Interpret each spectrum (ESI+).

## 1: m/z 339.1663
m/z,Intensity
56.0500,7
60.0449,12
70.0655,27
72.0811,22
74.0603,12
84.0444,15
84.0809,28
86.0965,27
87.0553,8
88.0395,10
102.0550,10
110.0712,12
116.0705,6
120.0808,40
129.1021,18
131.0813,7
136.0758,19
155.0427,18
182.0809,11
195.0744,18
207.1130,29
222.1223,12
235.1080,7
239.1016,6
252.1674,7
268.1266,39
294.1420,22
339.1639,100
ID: Ion formula probably C13H24N4NaO5+. Estimated probability 0.70. RT = 0.6 min.
Peak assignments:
  56.0500: C3H6N+
  60.0449: C2H6NO+
  70.0655: C4H8N+
  72.0811: C4H10N+
  74.0603: C3H8NO+
  84.0444: C4H6NO+
  84.0809: C5H10N+
  86.0965: C5H12N+
  87.0553: C3H7N2O+
  88.0395: C3H6NO2+
  102.0550: C4H8NO2+
  110.0712: C5H8N3+
  116.0705: C5H10NO2+
  120.0808: C8H10N+
  131.0813: C5H11N2O2+
  136.0758: C8H10NO+
  155.0427: C4H8N2NaO3+
  182.0809: C9H12NO3+
  195.0744: C7H12N2NaO3+
  207.1130: C11H15N2O2+
  235.1080: C12H15N2O3+
  252.1674: C11H23N3NaO2+
  268.1266: C10H19N3NaO4+
  294.1420: C12H21N3NaO4+
  339.1639: C13H24N4NaO5+ (precursor)

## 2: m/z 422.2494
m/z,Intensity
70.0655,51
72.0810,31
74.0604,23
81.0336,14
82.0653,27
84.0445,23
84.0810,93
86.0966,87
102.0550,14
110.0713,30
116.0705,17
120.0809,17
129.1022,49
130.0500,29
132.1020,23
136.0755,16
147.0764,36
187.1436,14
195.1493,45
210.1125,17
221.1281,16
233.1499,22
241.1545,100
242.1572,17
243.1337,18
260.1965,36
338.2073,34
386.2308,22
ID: Ion formula probably C18H36N3O8+. Likely class: Carboxylic acids and derivatives. Estimated probability 0.77. RT = 0.6 min.
Peak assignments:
  70.0655: C4H8N+
  72.0810: C4H10N+
  74.0604: C3H8NO+
  81.0336: C5H5O+
  82.0653: C5H8N+
  84.0445: C4H6NO+
  84.0810: C5H10N+
  86.0966: C5H12N+
  102.0550: C4H8NO2+
  110.0713: C5H8N3+
  116.0705: C5H10NO2+
  120.0809: C8H10N+
  130.0500: C5H8NO3+
  132.1020: C6H14NO2+
  136.0755: C8H10NO+
  147.0764: C5H11N2O3+
  187.1436: C9H19N2O2+
  195.1493: C11H19N2O+
  210.1125: C11H16NO3+
  221.1281: C12H17N2O2+
  233.1499: C10H21N2O4+
  241.1545: C12H21N2O3+
  243.1337: C11H19N2O4+
  260.1965: C12H26N3O3+
  338.2073: C17H28N3O4+
  386.2308: C18H32N3O6+

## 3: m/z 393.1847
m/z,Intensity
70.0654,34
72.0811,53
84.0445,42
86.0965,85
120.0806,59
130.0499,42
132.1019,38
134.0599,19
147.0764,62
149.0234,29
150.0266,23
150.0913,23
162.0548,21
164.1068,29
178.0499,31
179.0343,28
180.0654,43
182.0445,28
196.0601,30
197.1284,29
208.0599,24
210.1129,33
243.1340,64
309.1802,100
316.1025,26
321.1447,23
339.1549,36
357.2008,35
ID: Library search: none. Ranked ion formulas (unconfirmed): C16H29N2O9+ (score 0.08, explains 96%). Mass differences fit 3 H2O to 339.1549. By mass alone: 130.0499 C5H8NO3+, 120.0806 C8H10N+, 86.0965 C5H12N+, 84.0445 C4H6NO+, 72.0811 C4H10N+, 70.0654 C4H8N+. RT = 0.9 min

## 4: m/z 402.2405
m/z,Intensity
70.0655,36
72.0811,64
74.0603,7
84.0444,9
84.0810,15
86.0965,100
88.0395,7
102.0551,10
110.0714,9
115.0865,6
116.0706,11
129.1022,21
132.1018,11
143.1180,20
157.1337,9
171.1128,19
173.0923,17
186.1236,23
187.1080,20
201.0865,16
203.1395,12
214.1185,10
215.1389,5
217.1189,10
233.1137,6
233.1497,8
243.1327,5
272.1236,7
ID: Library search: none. No confident formula. By mass alone: 116.0706 C5H10NO2+, 115.0865 C5H11N2O+, 102.0551 C4H8NO2+, 88.0395 C3H6NO2+, 86.0965 C5H12N+, 84.0810 C5H10N+, 84.0444 C4H6NO+, 74.0603 C3H8NO+, 72.0811 C4H10N+, 70.0655 C4H8N+. RT = 1.4 min

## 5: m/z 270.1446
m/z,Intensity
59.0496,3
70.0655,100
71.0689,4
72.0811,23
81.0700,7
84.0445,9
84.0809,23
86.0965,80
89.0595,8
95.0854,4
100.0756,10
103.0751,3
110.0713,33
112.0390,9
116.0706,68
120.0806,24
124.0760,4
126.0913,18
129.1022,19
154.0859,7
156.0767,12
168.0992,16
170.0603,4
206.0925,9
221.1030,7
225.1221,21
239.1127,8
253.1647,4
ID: Ion formula probably C12H20N3O4+. May be an in-source fragment. Estimated probability 0.77. RT = 1.8 min.
Peak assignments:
  70.0655: C4H8N+
  72.0811: C4H10N+
  81.0700: C6H9+
  84.0445: C4H6NO+
  84.0809: C5H10N+
  86.0965: C5H12N+
  89.0595: C4H9O2+
  95.0854: C7H11+
  100.0756: C5H10NO+
  110.0713: C5H8N3+
  112.0390: C5H6NO2+
  116.0706: C5H10NO2+
  120.0806: C8H10N+
  126.0913: C7H12NO+
  154.0859: C8H12NO2+
  156.0767: C6H10N3O2+
  206.0925: C10H12N3O2+
  225.1221: C11H17N2O3+

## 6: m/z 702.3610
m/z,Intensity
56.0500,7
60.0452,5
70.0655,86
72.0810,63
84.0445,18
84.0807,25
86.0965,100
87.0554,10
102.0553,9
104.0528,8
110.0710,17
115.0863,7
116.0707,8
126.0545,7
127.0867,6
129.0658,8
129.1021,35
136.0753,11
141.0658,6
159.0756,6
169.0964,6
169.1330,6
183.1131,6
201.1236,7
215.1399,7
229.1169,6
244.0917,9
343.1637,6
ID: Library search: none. No confident formula. By mass alone: 116.0707 C5H10NO2+, 115.0863 C5H11N2O+, 102.0553 C4H8NO2+, 87.0554 C3H7N2O+, 86.0965 C5H12N+, 84.0807 C5H10N+, 84.0445 C4H6NO+, 72.0810 C4H10N+, 70.0655 C4H8N+, 60.0452 C2H6NO+, 56.0500 C3H6N+. RT = 2.2 min

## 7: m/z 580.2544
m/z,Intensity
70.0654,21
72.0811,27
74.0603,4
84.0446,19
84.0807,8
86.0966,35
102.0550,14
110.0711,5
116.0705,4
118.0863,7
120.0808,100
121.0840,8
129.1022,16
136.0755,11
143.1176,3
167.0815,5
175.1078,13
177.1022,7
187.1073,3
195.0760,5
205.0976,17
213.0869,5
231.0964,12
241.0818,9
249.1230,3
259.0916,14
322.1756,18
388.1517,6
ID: Ion formula probably C24H39N5NaO10+. Another ion of the same compound would help confirm this. Estimated probability 0.55. RT = 2.3 min.
Peak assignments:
  70.0654: C4H8N+
  72.0811: C4H10N+
  84.0446: C4H6NO+
  84.0807: C5H10N+
  86.0966: C5H12N+
  102.0550: C4H8NO2+
  110.0711: C5H8N3+
  116.0705: C5H10NO2+
  118.0863: C5H12NO2+
  120.0808: C8H10N+
  136.0755: C8H10NO+
  167.0815: C8H11N2O2+
  175.1078: C7H15N2O3+
  177.1022: C10H13N2O+
  195.0760: C9H11N2O3+

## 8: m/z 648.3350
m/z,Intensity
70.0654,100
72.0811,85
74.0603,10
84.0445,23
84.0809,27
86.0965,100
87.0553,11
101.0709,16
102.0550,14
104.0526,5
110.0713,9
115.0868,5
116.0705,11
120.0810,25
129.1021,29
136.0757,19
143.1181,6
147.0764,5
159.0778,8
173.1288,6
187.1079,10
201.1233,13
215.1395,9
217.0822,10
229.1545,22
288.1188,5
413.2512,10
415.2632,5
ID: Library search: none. No confident formula. By mass alone: 120.0810 C8H10N+, 116.0705 C5H10NO2+, 102.0550 C4H8NO2+, 101.0709 C4H9N2O+, 87.0553 C3H7N2O+, 86.0965 C5H12N+, 84.0809 C5H10N+, 84.0445 C4H6NO+, 74.0603 C3H8NO+, 72.0811 C4H10N+, 70.0654 C4H8N+. RT = 2.4 min

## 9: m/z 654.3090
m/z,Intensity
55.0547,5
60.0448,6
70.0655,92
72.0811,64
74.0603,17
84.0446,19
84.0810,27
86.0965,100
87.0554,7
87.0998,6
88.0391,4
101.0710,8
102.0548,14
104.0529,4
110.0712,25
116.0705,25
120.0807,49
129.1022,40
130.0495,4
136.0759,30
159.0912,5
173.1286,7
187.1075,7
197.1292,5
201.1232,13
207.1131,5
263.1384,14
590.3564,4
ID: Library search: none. No confident formula. By mass alone: 120.0807 C8H10N+, 116.0705 C5H10NO2+, 102.0548 C4H8NO2+, 101.0710 C4H9N2O+, 87.0554 C3H7N2O+, 86.0965 C5H12N+, 84.0810 C5H10N+, 84.0446 C4H6NO+, 74.0603 C3H8NO+, 72.0811 C4H10N+, 70.0655 C4H8N+, 60.0448 C2H6NO+, 55.0547 C4H7+. RT = 2.5 min

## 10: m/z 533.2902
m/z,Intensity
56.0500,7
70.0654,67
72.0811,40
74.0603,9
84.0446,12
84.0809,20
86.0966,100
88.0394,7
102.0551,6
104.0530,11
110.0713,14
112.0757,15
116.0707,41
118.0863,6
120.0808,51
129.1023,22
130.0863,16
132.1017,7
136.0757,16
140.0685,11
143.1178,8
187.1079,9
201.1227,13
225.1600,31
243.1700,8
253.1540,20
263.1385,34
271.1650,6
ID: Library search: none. No confident formula. By mass alone: 120.0808 C8H10N+, 118.0863 C5H12NO2+, 116.0707 C5H10NO2+, 102.0551 C4H8NO2+, 88.0394 C3H6NO2+, 86.0966 C5H12N+, 84.0809 C5H10N+, 84.0446 C4H6NO+, 74.0603 C3H8NO+, 72.0811 C4H10N+, 70.0654 C4H8N+, 56.0500 C3H6N+. RT = 2.5 min

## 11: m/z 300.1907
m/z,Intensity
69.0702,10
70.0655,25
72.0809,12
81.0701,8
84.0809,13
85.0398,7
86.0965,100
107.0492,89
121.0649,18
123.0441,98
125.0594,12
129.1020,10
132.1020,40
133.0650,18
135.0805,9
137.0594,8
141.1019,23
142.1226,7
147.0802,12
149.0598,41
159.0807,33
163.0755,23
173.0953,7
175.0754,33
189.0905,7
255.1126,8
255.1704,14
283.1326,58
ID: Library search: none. No confident formula. Mass differences fit CH3NO to 255.1704. By mass alone: 86.0965 C5H12N+, 85.0398 C3H5N2O+, 84.0809 C5H10N+, 81.0701 C6H9+, 72.0809 C4H10N+, 70.0655 C4H8N+, 69.0702 C5H9+. RT = 2.6 min

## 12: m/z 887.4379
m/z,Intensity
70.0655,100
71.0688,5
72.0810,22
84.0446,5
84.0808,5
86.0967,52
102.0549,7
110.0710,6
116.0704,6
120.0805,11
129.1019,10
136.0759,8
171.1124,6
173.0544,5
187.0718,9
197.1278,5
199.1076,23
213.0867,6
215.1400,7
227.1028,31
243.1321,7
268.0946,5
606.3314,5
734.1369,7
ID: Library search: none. No confident formula. By mass alone: 120.0805 C8H10N+, 116.0704 C5H10NO2+, 102.0549 C4H8NO2+, 86.0967 C5H12N+, 84.0808 C5H10N+, 72.0810 C4H10N+, 70.0655 C4H8N+. RT = 2.7 min

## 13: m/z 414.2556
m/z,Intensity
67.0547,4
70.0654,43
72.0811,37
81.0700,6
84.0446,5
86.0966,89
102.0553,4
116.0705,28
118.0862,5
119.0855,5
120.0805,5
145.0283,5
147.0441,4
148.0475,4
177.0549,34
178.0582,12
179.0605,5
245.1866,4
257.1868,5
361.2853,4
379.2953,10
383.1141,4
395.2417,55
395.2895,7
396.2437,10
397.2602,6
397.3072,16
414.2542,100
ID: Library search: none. No confident formula. By mass alone: 120.0805 C8H10N+, 119.0855 C9H11+, 118.0862 C5H12NO2+, 116.0705 C5H10NO2+, 86.0966 C5H12N+, 84.0446 C4H6NO+, 81.0700 C6H9+, 72.0811 C4H10N+, 70.0654 C4H8N+. RT = 3.1 min

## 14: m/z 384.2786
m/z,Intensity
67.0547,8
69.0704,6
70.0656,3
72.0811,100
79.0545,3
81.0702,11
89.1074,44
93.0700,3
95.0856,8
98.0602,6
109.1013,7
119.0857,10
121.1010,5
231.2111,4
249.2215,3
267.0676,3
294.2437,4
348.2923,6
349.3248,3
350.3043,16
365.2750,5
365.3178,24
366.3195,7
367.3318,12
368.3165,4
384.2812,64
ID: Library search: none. No confident formula. By mass alone: 121.1010 C9H13+, 119.0857 C9H11+, 109.1013 C8H13+, 95.0856 C7H11+, 89.1074 C4H13N2+, 81.0702 C6H9+, 72.0811 C4H10N+, 69.0704 C5H9+, 67.0547 C5H7+. RT = 3.8 min

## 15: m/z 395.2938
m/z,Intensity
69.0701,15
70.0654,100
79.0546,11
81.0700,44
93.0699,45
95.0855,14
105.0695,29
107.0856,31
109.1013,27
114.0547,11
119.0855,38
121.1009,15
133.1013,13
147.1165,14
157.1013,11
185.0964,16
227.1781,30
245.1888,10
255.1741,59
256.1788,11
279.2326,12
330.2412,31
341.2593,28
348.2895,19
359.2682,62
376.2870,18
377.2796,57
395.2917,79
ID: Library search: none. No confident formula. By mass alone: 157.1013 C12H13+, 147.1165 C11H15+, 133.1013 C10H13+, 121.1009 C9H13+, 119.0855 C9H11+, 114.0547 C5H8NO2+, 109.1013 C8H13+, 107.0856 C8H11+, 105.0695 C8H9+, 95.0855 C7H11+, 93.0699 C7H9+, 81.0700 C6H9+, 79.0546 C6H7+, 70.0654 C4H8N+, 69.0701 C5H9+. RT = 4.4 min

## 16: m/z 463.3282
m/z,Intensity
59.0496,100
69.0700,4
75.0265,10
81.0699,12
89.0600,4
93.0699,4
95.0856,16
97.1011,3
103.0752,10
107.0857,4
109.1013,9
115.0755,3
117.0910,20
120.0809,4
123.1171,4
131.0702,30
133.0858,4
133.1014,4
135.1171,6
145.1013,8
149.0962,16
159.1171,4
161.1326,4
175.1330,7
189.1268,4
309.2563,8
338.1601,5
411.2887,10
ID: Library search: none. Ranked ion formulas (unconfirmed): C24H47O8+ (score 0.09, explains 83%). By mass alone: 145.1013 C11H13+, 135.1171 C10H15+, 109.1013 C8H13+, 95.0856 C7H11+, 81.0699 C6H9+, 59.0496 C3H7O+. RT = 4.9 min

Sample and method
Species: Mus musculus
Instrument: Q Exactive
Preparation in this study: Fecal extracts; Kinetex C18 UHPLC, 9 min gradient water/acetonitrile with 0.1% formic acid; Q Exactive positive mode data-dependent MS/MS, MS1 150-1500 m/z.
Strain: C57BL/6N
Method: C18 UHPLC, Q Exactive, positive mode
Material: feces
Data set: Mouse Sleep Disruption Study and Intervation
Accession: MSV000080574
